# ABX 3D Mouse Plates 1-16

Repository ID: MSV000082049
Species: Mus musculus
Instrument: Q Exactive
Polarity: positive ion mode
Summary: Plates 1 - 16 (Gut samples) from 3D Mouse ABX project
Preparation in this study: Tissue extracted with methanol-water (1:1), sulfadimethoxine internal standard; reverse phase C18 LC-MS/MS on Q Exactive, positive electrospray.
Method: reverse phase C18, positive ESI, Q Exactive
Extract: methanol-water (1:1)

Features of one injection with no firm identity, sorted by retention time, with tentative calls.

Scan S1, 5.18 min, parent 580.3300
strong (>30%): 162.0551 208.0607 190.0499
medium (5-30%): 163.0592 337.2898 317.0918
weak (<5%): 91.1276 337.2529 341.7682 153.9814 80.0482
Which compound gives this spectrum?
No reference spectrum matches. Candidate ion formulas, none certain: C31H50NO7S+ 0.31.

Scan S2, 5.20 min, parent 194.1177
strong (>30%): 194.1178 [precursor] 135.0442 [C8H7O2+ (C3H9N lost)]
medium (5-30%): 58.0656 [C3H8N+] 111.9685 129.9790 148.9770
weak (<5%): 112.9668 70.9422
Annotation?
Composition C11H16NO2+; not identified further. This scan alone may not settle the call. (p = 0.97).
Structure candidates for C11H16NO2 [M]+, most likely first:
(4-carboxyphenyl)methyl-trimethylazanium, C[N+](C)(C)Cc1ccc(C(=O)O)cc1, p=0.47
not listed, p=0.53

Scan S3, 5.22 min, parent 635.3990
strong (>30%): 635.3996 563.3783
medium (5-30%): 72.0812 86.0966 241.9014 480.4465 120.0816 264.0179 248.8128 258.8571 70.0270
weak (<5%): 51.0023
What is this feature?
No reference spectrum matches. No formula scored well. Low-mass fragments fit 120.0816 C8H10N+, 86.0966 C5H12N+, 72.0812 C4H10N+.
